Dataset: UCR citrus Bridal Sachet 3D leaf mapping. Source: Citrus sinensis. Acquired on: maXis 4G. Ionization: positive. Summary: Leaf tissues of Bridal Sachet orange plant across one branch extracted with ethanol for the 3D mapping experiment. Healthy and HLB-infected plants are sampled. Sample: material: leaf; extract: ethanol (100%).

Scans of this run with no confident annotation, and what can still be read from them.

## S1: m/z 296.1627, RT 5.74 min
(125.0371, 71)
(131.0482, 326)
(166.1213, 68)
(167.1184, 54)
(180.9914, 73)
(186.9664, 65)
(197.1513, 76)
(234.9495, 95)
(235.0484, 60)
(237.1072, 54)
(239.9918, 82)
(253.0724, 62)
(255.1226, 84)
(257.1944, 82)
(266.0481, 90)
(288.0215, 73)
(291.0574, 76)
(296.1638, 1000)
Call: The ion is C19H22NO2+. This scan alone may not settle the call.

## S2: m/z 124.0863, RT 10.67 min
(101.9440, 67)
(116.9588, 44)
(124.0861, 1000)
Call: Best ion formula, uncertain: C6H10N3+. This scan alone may not settle the call.

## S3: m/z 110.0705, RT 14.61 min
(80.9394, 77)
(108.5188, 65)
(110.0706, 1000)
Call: The ion is C5H8N3+. This scan alone may not settle the call.
